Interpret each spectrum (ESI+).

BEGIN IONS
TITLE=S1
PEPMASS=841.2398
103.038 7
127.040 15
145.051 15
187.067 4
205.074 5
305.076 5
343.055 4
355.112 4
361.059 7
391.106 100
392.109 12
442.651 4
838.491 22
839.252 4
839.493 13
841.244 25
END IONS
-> Best ion formula, uncertain: C37H45O22+. A better scan would help confirm this. Elutes at 245 s.
Peak formulas, by exact mass: m/z 841.244 C37H45O22+ (precursor) | m/z 391.106 C19H19O9+ | m/z 355.112 C27H15O+ | m/z 127.040 C6H7O3+ | m/z 103.038 C4H7O3+

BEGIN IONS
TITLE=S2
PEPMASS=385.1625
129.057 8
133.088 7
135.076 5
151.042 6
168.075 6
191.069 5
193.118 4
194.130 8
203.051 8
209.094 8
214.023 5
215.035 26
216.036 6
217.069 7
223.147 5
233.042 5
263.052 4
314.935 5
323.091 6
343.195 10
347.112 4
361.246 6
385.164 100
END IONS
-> Best ion formula, uncertain: C20H26NaO6+. Elutes at 245 s.
Possible structures for C20H26O6 [M+Na]+ (probability): COc1c(OCC=C(C)CCC(O)C(C)(C)O)ccc2ccc(=O)oc12, p=0.11 | CCCCCC(O)=C(O)C(C)(C)Oc1cc2oc(=O)ccc2cc1OC, p=0.07 | COc1cc2ccc(=O)oc2cc1OCC=C(C)C(O)CCC(C)(C)O, p=0.04 | not listed, p=0.78
Peak formulas, by exact mass: m/z 385.164 C20H26NaO6+ (precursor) | m/z 233.042 C10H10NaO5+ | m/z 217.069 C7H14NaO6+ | m/z 215.035 C12H7O4+ | m/z 209.094 C13H14NaO+ | m/z 194.130 C12H18O2+• | m/z 191.069 C9H12NaO3+

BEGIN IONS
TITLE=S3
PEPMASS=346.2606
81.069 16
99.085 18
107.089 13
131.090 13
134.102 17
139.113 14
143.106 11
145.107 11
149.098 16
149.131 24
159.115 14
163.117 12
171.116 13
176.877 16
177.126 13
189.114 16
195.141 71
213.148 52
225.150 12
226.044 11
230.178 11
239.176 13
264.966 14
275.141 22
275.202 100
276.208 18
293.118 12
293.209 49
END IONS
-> Best ion formula, uncertain: C18H36NO5+. Much of the strong signal is not assigned to this ion. Elutes at 249 s.

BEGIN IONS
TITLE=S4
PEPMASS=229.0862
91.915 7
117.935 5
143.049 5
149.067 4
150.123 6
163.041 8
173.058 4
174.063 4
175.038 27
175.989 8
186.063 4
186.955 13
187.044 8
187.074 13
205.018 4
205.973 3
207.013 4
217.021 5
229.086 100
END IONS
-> Composition C14H13O3+; not identified further. A better scan would help confirm this. Elutes at 250 s.

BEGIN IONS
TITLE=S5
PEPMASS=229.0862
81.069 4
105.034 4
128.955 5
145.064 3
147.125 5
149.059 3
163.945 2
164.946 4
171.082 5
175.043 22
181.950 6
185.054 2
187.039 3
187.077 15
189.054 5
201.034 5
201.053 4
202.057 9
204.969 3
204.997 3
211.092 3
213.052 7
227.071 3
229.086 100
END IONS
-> Best ion formula, uncertain: C14H13O3+. Elutes at 253 s.

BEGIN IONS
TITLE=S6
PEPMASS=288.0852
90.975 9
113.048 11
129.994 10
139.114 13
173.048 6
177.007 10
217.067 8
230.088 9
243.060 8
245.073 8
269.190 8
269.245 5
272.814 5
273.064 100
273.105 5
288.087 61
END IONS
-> Likely formula C15H13NO5 ([M+H]+, ion C15H14NO5+). A better scan would help confirm this. Elutes at 253 s.
Peak formulas, by exact mass: m/z 288.087 C15H14NO5+ (precursor) | m/z 273.064 C14H11NO5+•

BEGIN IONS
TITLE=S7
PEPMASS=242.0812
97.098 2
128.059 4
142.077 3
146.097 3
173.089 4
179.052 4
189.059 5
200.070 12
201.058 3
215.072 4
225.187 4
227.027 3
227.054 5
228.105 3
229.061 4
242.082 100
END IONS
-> Best ion formula, uncertain: C14H12NO3+. A better scan would help confirm this. Elutes at 254 s.

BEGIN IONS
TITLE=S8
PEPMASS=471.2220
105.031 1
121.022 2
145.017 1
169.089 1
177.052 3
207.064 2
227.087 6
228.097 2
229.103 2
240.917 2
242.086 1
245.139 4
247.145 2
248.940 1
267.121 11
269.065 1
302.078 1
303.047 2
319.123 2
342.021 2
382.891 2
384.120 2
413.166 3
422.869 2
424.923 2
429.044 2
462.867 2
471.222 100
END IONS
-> Best ion formula, uncertain: C21H36NaO10+. A better scan would help confirm this. Elutes at 255 s.

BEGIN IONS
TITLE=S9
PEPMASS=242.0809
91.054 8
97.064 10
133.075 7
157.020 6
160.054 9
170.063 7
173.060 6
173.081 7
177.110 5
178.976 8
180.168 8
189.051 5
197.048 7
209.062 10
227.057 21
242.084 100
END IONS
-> Best ion formula, uncertain: C14H12NO3+. A better scan would help confirm this. Elutes at 256 s.

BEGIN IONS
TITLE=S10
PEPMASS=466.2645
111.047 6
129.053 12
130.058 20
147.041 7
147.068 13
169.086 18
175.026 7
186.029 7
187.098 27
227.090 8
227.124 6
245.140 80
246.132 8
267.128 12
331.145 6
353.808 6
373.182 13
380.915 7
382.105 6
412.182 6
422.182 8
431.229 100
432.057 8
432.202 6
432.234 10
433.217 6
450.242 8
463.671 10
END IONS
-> Likely formula C21H36O10 ([M+NH4]+, ion C21H40NO10+). A better scan would help confirm this. Elutes at 256 s.
Peak formulas, by exact mass: m/z 431.229 C21H35O9+ | m/z 245.140 C12H21O5+ | m/z 187.098 C9H15O4+ | m/z 169.086 C9H13O3+

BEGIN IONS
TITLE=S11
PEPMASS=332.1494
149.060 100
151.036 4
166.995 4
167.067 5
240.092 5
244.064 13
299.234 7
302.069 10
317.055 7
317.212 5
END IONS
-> Best ion formula, uncertain: C18H22NO5+. Elutes at 258 s.
Peak formulas, by exact mass: m/z 149.060 C9H9O2+

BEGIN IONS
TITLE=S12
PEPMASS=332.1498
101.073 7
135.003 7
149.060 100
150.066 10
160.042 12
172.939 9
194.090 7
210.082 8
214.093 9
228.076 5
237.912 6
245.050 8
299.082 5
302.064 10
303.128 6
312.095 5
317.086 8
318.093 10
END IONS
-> Best ion formula, uncertain: C18H22NO5+. Elutes at 259 s.
Peak formulas, by exact mass: m/z 149.060 C9H9O2+

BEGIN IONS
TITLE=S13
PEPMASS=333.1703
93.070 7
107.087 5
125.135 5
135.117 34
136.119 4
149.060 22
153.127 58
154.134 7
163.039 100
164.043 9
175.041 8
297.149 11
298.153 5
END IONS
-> Tentatively Marmin, CC(=CCOc1ccc2ccc(=O)oc2c1)CCC(O)C(C)(C)O (C19H24O5, [M+H]+). Elutes at 265 s.
Possible structures for C19H24O5 [M+H]+ (probability): Marmin, CC(=CCOc1ccc2ccc(=O)oc2c1)CCC(O)C(C)(C)O, p=0.64 | not listed, p=0.36
Peak formulas, by exact mass: m/z 297.149 C19H21O3+ | m/z 163.039 C9H7O3+ | m/z 153.127 C10H17O+ | m/z 149.060 C9H9O2+ | m/z 135.117 C10H15+ | m/z 107.087 C8H11+ | m/z 93.070 C7H9+

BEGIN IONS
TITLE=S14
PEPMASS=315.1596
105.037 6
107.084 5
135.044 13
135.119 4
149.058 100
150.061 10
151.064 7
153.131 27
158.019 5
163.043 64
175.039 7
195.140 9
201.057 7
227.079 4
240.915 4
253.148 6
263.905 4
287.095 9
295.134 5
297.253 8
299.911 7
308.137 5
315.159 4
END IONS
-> Composition C19H23O4+; not identified further. A better scan would help confirm this. Much of the strong signal is not assigned to this ion. Elutes at 266 s.

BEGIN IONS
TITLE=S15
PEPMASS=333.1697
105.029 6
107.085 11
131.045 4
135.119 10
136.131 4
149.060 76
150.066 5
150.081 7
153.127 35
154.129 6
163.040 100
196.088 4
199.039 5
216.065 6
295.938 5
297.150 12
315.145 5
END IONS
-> Likely formula C19H24O5 ([M+H]+, ion C19H25O5+). Elutes at 267 s.
Possible structures for C19H24O5 [M+H]+ (probability): Marmin, CC(=CCOc1ccc2ccc(=O)oc2c1)CCC(O)C(C)(C)O, p=0.15 | not listed, p=0.85
Peak formulas, by exact mass: m/z 297.150 C19H21O3+ | m/z 163.040 C9H7O3+ | m/z 153.127 C10H17O+ | m/z 149.060 C9H9O2+ | m/z 107.085 C8H11+

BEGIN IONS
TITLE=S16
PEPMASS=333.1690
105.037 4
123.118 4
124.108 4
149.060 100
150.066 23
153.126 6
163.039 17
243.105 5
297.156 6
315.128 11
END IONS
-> Best ion formula, uncertain: C19H25O5+. A better scan would help confirm this. Elutes at 269 s.
Peak formulas, by exact mass: m/z 163.039 C9H7O3+ | m/z 149.060 C9H9O2+ | m/z 123.118 C9H15+

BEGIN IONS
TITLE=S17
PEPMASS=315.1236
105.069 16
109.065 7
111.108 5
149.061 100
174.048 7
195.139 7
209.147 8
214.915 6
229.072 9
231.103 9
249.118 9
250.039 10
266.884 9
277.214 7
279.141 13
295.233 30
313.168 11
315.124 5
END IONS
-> Best ion formula, uncertain: C18H19O5+. Elutes at 270 s.
Possible structures for C18H18O5 [M+H]+ (probability): Diethylene glycol dibenzoate, O=C(OCCOCCOC(=O)c1ccccc1)c1ccccc1, p=0.11 | not listed, p=0.89
Peak formulas, by exact mass: m/z 315.124 C18H19O5+ (precursor) | m/z 231.103 C14H15O3+ | m/z 149.061 C9H9O2+ | m/z 109.065 C7H9O+ | m/z 105.069 C8H9+

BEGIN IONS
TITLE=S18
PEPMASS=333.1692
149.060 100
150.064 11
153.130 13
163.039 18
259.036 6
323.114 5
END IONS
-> Best ion formula, uncertain: C19H25O5+. A better scan would help confirm this. Elutes at 272 s.
Peak formulas, by exact mass: m/z 163.039 C9H7O3+ | m/z 149.060 C9H9O2+

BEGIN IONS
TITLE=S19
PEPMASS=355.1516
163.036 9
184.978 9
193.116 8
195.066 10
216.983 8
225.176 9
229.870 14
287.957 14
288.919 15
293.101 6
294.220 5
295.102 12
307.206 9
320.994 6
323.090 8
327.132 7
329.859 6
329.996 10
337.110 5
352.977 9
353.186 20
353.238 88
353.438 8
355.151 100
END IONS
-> Best ion formula, uncertain: C19H24NaO5+. This ion alone may not settle the call. Much of the strong signal is not assigned to this ion. Elutes at 272 s.

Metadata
Organism or sample type: Citrus sinensis
MS platform: maXis 4G
Preparation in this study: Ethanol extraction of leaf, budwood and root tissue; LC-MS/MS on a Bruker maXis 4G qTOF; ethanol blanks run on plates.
Extract: ethanol
Setting: orchard grove
Health: Sick
Strain: Ruby Red scion
Genotype: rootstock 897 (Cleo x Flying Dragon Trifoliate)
Disease rating: 4
Material: Budwood
Data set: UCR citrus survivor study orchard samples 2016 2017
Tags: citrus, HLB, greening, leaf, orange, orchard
